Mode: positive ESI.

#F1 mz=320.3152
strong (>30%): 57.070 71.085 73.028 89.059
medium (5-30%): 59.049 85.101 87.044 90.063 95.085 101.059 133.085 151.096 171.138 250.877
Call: Best ion formula, uncertain: C18H42NO3+. RT = 0.0 min.
Ranked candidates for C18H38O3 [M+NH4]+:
- 2-(2-tetradecoxyethoxy)ethanol, CCCCCCCCCCCCCCOCCOCCO: 22%
- something else: 78%
Assigned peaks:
- m/z 57.070 C4H9+
- m/z 59.049 C3H7O+
- m/z 71.085 C5H11+
- m/z 73.028 C3H5O2+
- m/z 85.101 C6H13+
- m/z 87.044 C4H7O2+
- m/z 95.085 C7H11+
- m/z 101.059 C5H9O2+
- m/z 171.138 C10H19O2+

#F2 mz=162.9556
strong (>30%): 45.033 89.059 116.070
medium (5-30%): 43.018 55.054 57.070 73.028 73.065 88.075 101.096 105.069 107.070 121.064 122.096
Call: Unassigned. RT = 0.0 min

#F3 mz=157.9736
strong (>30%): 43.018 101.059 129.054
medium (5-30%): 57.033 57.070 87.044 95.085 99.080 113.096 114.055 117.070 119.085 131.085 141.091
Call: Not annotated. RT = 0.1 min

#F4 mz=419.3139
strong (>30%): 57.070 71.085 85.101 149.023
medium (5-30%): 167.033
weak (<5%): 150.026
Call: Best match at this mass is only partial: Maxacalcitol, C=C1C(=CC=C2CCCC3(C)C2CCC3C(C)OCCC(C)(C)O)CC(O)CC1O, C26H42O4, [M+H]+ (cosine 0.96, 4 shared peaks). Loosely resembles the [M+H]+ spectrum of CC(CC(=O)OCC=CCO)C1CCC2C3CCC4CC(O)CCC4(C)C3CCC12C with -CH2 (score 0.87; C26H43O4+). Tentative formulas, best first: C26H43O4+ (87% of fragment height). Under C26H43O4+: main product ions: 167.033 C8H7O4+, 149.023 C8H5O3+, 85.101 C6H13+, 71.085 C5H11+, 57.070 C4H9+. RT = 0.2 min

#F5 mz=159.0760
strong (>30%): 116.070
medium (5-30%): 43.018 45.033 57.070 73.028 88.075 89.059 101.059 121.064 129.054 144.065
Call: C6H11N2O3+; most likely C6H10N2O3 as [M+H]+. No structure assigned. RT = 0.3 min.
Assigned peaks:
- m/z 43.018 C2H3O+
- m/z 45.033 C2H5O+
- m/z 57.070 C4H9+
- m/z 73.028 C3H5O2+ (C3H6N2O lost)
- m/z 88.075 C4H10NO+ (C2HNO2 lost)
- m/z 89.059 C4H9O2+ (C2H2N2O lost)
- m/z 101.059 C5H9O2+ (CH2N2O lost)
- m/z 116.070 C5H10NO2+ (HNCO lost)

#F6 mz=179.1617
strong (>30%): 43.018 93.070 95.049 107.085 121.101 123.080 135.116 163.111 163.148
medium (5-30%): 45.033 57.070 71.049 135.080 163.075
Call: Unknown. RT = 0.5 min

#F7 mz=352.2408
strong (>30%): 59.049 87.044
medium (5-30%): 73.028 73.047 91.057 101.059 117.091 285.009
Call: By mass alone: 117.091 C6H13O2+, 101.059 C5H9O2+, 87.044 C4H7O2+, 73.028 C3H5O2+, 59.049 C3H7O+. RT = 0.7 min

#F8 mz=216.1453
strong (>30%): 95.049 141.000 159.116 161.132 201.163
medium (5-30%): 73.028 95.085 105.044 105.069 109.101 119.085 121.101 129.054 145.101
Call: By mass alone: 121.101 C9H13+, 119.085 C9H11+, 109.101 C8H13+, 105.069 C8H9+, 95.085 C7H11+. RT = 0.9 min

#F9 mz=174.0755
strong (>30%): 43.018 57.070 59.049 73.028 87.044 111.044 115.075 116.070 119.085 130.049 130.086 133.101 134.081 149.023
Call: Tentative formulas, best first: C7H12NO4+ (78% of fragment height). Under C7H12NO4+: fragments: 130.086 C6H12NO2+, 130.049 C5H8NO3+, 116.070 C5H10NO2+, 115.075 C6H11O2+, 111.044 C6H7O2+, 87.044 C4H7O2+, 73.028 C3H5O2+, 59.049 C3H7O+, 57.070 C4H9+, 43.018 C2H3O+. Neutral losses: CO2 to 130.086. RT = 1.0 min

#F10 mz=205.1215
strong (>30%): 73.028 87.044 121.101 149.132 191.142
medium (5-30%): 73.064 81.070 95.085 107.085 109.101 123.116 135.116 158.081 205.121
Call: Ion formula C13H17O2+; adduct and structure open. RT = 1.0 min.
Assigned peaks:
- m/z 73.028 C3H5O2+
- m/z 73.064 C4H9O+
- m/z 81.070 C6H9+
- m/z 87.044 C4H7O2+
- m/z 95.085 C7H11+
- m/z 107.085 C8H11+ (C5H6O2 lost)
- m/z 109.101 C8H13+ (C5H4O2 lost)
- m/z 121.101 C9H13+ (C4H4O2 lost)
- m/z 123.116 C9H15+ (C4H2O2 lost)
- m/z 135.116 C10H15+ (C3H2O2 lost)
- m/z 149.132 C11H17+ (C2O2 lost)
- m/z 205.121 C13H17O2+ precursor

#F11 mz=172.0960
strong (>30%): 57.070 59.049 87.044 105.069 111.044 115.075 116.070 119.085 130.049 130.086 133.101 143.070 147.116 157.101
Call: C8H14NO3+; most likely C8H13NO3 as [M+H]+. No structure assigned. RT = 1.0 min.
Assigned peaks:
- m/z 57.070 C4H9+
- m/z 59.049 C3H7O+
- m/z 87.044 C4H7O2+ (C4H7NO lost)
- m/z 111.044 C6H7O2+ (C2H7NO lost)
- m/z 115.075 C6H11O2+ (C2H3NO lost)
- m/z 116.070 C5H10NO2+ (C3H4O lost)
- m/z 130.049 C5H8NO3+ (C3H6 lost)
- m/z 130.086 C6H12NO2+ (C2H2O lost)
- m/z 143.070 C7H11O3+ (CH3N lost)

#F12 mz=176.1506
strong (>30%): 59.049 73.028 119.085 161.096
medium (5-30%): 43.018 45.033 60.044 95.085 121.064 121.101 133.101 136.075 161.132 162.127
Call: No confident match or formula. RT = 1.1 min

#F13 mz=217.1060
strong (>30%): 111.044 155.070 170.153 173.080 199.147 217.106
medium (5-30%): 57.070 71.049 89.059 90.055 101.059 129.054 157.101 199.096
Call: Best ion formula, uncertain: C10H17O5+. RT = 1.2 min.
Ranked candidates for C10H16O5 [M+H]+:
- Lactone G (AA-DEG), O=C1CCCCC(=O)OCCOCCO1: 18%
- something else: 82%
Assigned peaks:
- m/z 57.070 C4H9+
- m/z 71.049 C4H7O+
- m/z 89.059 C4H9O2+
- m/z 101.059 C5H9O2+
- m/z 111.044 C6H7O2+
- m/z 129.054 C6H9O3+ (C4H8O2 lost)
- m/z 155.070 C8H11O3+ (C2H6O2 lost)
- m/z 173.080 C8H13O4+ (C2H4O lost)
- m/z 199.096 C10H15O4+ (H2O lost)
- m/z 217.106 C10H17O5+ precursor

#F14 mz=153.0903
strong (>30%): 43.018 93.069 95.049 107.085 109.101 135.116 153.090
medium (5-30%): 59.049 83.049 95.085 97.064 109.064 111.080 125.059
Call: C9H13O2+; most likely C9H12O2 as [M+H]+. No structure assigned. RT = 1.3 min.
Assigned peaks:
- m/z 43.018 C2H3O+
- m/z 59.049 C3H7O+ (C6H6O lost)
- m/z 83.049 C5H7O+ (C4H6O lost)
- m/z 93.069 C7H9+ (C2H4O2 lost)
- m/z 95.049 C6H7O+ (C3H6O lost)
- m/z 95.085 C7H11+ (C2H2O2 lost)
- m/z 97.064 C6H9O+ (C3H4O lost)
- m/z 107.085 C8H11+ (CH2O2 lost)
- m/z 109.064 C7H9O+ (C2H4O lost)
- m/z 109.101 C8H13+ (CO2 lost)
- m/z 111.080 C7H11O+ (C2H2O lost)
- m/z 125.059 C7H9O2+ (C2H4 lost)
- m/z 153.090 C9H13O2+ precursor

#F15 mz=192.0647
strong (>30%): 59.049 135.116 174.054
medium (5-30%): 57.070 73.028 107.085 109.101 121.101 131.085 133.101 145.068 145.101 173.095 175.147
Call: Neutral losses: H2O to 174.054. By mass alone: 73.028 C3H5O2+, 59.049 C3H7O+, 57.070 C4H9+. RT = 1.3 min

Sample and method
Source: Archangium primigenium
MS platform: Orbitrap Fusion
Sample: method: Orbitrap Fusion
Project: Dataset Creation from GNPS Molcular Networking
Tags: Archangium
MassIVE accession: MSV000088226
